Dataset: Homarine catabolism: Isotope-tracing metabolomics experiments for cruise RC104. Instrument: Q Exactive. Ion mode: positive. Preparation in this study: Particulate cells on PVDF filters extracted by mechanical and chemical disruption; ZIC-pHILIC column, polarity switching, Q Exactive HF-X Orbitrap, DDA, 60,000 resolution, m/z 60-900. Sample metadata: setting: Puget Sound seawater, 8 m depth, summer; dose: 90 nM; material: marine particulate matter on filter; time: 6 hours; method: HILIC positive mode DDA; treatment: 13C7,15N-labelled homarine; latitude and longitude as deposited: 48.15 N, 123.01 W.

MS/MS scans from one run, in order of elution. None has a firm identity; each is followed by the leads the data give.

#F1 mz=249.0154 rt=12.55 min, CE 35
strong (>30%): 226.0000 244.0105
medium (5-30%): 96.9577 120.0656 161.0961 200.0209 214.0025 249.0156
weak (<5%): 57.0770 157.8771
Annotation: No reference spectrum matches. No confident formula.

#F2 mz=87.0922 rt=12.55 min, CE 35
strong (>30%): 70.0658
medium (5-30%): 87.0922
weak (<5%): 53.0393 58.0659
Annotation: Likely formula C4H10N2 ([M+H]+, ion C4H11N2+).
Assigned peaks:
- 70.0658: C4H8N+ loss of NH3
- 87.0922: C4H11N2+ (precursor)

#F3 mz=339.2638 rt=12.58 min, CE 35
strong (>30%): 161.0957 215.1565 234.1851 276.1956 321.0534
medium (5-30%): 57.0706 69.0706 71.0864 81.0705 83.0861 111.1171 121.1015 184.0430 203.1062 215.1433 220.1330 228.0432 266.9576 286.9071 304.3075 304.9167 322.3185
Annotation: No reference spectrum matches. No confident formula. Small ions: 121.1015 C9H13+, 111.1171 C8H15+, 83.0861 C6H11+, 81.0705 C6H9+.

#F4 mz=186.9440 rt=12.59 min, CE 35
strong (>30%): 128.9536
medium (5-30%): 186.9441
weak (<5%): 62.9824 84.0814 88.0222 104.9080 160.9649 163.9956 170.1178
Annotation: Reads as inorganic or metal-containing ion.

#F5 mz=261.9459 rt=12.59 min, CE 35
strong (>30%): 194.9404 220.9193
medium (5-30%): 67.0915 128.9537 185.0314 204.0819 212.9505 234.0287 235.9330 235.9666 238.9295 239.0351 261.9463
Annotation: Reads as inorganic or metal-containing ion.

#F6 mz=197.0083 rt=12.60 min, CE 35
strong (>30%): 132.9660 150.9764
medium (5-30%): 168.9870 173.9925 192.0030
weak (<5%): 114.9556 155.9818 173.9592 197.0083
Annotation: Reads as inorganic or metal-containing ion.

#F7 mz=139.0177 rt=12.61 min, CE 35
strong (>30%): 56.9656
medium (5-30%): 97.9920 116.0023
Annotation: Reads as calcium adduct ion (CaC4H7N2O+). This scan alone may not settle the call.

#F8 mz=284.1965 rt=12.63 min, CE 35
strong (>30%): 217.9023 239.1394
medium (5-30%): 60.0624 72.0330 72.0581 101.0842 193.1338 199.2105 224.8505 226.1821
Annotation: Reads as inorganic or metal-containing ion. This scan alone may not settle the call.

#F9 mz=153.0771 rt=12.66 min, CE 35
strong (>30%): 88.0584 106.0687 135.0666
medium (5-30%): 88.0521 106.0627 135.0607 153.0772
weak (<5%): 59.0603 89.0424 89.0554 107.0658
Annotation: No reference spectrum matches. No confident formula. Mass differences fit H2O to 135.0666. Small ions: 135.0666 C6H7N4+.

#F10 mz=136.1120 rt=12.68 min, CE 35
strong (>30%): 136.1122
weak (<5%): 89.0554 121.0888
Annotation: Best ion formula, uncertain: C9H14N+.

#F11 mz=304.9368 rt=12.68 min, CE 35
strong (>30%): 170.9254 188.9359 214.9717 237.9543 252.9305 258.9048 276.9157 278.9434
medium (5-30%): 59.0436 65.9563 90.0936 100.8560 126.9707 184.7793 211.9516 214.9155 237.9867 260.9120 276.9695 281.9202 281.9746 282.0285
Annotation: Reads as inorganic or metal-containing ion.

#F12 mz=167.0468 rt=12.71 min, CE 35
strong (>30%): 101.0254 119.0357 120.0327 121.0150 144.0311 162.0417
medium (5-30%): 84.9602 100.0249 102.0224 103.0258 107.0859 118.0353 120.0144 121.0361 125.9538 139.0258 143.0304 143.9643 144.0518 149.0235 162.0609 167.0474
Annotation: Best ion formula, uncertain: C5H12O4P+. This ion alone may not settle the call. Much of the strong signal is not assigned to this ion.

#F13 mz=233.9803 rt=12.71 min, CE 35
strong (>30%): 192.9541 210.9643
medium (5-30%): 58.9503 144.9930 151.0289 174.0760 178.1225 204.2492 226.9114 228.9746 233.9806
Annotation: Reads as inorganic or metal-containing ion. The spectrum may be mixed.

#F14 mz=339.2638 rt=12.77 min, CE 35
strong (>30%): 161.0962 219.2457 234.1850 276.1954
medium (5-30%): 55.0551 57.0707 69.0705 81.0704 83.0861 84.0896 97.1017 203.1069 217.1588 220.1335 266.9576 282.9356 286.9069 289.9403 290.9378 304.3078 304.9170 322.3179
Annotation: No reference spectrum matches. No confident formula. Small ions: 97.1017 C7H13+, 83.0861 C6H11+, 81.0704 C6H9+, 69.0705 C5H9+.

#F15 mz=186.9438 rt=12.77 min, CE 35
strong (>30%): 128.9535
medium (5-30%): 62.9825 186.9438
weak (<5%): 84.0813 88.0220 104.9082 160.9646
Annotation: Reads as inorganic or metal-containing ion.

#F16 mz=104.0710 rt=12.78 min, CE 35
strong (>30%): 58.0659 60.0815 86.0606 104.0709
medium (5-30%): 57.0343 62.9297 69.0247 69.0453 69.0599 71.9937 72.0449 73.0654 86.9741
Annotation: [M+H]+ of C4H9NO2, probably 3-aminoisobutanoic acid, CC(CN)C(=O)O. Likely class: Carboxylic acids and derivatives.
Possible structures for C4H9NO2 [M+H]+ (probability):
- 3-aminoisobutanoic acid, CC(CN)C(=O)O (0.70)
- none of these (0.30)
Assigned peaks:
- 57.0343: C3H5O+ loss of CH5NO
- 58.0659: C3H8N+ loss of CH2O2
- 60.0815: C3H10N+ loss of CO2
- 72.0449: C3H6NO+ loss of CH4O
- 86.0606: C4H8NO+ loss of H2O
- 104.0709: C4H10NO2+ (precursor)

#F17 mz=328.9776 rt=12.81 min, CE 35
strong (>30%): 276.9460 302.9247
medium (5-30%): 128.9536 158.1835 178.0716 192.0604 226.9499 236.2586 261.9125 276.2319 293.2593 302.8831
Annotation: Reads as inorganic or metal-containing ion.

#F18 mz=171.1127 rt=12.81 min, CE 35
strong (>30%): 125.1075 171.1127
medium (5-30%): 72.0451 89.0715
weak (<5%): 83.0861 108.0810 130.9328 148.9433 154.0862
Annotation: Likely formula C8H14N2O2 ([M+H]+, ion C8H15N2O2+). Likely class: Carboxylic acids and derivatives.
Assigned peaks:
- 72.0451: C3H6NO+ loss of C5H9NO
- 83.0861: C6H11+ loss of C2H4N2O2
- 89.0715: C3H9N2O+ loss of C5H6O
- 125.1075: C7H13N2+ loss of CH2O2
- 171.1127: C8H15N2O2+ (precursor)

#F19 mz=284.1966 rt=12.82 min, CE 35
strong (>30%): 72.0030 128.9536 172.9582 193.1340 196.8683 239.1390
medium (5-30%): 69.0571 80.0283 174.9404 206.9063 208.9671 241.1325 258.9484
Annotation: Reads as inorganic or metal-containing ion. This scan alone may not settle the call.

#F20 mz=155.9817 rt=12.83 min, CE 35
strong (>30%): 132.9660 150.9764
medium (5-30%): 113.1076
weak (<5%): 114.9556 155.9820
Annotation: Reads as inorganic or metal-containing ion.

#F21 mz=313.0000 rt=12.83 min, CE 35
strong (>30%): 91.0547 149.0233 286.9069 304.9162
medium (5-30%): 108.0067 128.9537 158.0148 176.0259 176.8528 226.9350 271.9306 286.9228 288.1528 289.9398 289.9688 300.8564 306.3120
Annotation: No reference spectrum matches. No confident formula. Small ions: 149.0233 C8H5O3+, 91.0547 C7H7+.

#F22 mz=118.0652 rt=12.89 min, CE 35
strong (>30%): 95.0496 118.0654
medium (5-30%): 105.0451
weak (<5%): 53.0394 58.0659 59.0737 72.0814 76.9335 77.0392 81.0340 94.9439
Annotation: Best ion formula, uncertain: C8H8N+.
